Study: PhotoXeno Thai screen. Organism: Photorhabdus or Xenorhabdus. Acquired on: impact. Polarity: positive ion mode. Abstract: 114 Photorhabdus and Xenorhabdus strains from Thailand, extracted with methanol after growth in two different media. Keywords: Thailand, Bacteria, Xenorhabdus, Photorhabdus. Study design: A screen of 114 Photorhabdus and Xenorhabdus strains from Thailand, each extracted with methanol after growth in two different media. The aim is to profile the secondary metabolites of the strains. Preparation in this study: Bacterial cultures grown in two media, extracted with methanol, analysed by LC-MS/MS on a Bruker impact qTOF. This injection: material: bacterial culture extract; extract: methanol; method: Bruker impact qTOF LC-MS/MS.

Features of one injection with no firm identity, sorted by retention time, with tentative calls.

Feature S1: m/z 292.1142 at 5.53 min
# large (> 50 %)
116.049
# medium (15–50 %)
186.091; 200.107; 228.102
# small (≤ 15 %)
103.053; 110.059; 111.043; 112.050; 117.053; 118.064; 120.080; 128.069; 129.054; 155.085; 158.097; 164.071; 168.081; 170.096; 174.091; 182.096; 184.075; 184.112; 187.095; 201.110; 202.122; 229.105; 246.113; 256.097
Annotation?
Likely formula C15H17NO5 ([M+H]+, ion C15H18NO5+). This scan alone may not settle the call.

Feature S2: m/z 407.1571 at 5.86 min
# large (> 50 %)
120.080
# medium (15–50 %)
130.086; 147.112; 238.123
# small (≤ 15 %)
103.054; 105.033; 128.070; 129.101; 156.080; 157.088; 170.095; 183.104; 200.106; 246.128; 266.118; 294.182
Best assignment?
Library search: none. Ranked ion formulas (unconfirmed): C23H23N2O5+, score 0.18.

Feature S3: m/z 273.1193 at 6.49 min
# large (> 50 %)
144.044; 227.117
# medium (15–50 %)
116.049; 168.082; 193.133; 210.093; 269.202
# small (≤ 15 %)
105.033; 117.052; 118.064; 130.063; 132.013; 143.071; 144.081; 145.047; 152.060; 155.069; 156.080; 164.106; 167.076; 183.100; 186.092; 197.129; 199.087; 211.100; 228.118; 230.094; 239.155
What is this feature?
Tentative composition C15H17N2O3+. This scan alone may not settle the call.

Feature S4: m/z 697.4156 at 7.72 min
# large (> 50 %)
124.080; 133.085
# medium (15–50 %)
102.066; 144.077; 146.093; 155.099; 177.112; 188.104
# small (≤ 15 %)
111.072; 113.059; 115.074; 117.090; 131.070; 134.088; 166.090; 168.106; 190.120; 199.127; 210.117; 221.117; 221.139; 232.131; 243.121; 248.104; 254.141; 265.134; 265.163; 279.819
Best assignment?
Tentative composition C30H65O17+. This ion alone may not settle the call.

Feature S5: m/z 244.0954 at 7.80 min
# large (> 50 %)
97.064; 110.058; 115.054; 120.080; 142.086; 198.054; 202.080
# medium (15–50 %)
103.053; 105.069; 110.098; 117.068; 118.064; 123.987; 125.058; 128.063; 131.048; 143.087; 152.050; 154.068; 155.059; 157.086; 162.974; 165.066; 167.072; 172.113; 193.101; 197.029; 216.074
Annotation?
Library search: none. Ranked ion formulas (unconfirmed): C14H14NO3+, score 0.80. The first would be C14H13NO3 as [M+H]+. Precursor loses C2H6O to 198.054, C5H7NO3 to 115.054.

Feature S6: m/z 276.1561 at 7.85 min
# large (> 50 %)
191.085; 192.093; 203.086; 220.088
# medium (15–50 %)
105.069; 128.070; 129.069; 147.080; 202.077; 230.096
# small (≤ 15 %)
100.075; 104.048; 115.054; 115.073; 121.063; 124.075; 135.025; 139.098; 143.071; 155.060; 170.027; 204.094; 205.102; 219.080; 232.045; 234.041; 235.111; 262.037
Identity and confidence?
Tentative composition C16H22NO3+. This scan alone may not settle the call.

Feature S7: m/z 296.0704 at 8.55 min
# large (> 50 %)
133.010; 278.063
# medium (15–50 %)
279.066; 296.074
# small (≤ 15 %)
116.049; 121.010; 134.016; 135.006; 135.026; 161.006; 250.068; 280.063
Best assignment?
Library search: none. Ranked ion formulas (unconfirmed): C17H14NO2S+, score 0.31.

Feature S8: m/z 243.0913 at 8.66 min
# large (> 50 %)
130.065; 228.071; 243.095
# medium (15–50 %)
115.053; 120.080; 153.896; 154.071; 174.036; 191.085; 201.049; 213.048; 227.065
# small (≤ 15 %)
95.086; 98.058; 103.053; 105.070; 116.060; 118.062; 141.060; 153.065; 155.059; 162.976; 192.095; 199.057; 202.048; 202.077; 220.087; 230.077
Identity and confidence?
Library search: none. Ranked ion formulas (unconfirmed): C14H15N2S+, score 0.13. Small ions: 95.086 C7H11+.

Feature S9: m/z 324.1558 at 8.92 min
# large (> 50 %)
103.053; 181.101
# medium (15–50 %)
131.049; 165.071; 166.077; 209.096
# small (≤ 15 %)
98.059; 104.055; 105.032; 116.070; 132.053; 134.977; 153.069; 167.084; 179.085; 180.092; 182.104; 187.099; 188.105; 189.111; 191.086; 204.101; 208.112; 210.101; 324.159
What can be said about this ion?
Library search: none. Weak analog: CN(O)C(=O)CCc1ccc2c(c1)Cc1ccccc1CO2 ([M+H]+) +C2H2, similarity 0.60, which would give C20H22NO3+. Formula: undetermined. Small ions: 116.070 C5H10NO2+.

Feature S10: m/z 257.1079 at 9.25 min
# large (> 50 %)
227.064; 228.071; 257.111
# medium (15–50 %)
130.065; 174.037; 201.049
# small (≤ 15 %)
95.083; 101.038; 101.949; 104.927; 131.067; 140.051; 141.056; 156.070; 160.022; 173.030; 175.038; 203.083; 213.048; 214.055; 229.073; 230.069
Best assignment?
Tentative composition C15H17N2S+.
Ranked candidates for C15H16N2S [M+H]+: 0.11 2-(4-butan-2-ylphenyl)-4-methyl-1,3-thiazole-5-carbonitrile, CCC(C)c1ccc(-c2nc(C)c(C#N)s2)cc1; 0.89 not listed

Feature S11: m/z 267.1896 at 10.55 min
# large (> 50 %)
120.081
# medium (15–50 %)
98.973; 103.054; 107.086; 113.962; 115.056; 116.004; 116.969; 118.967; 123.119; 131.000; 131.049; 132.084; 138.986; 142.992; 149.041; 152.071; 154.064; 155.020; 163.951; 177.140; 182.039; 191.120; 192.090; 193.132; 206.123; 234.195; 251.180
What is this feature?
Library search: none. Formula: undetermined. Small ions: 120.081 C8H10N+, 107.086 C8H11+.
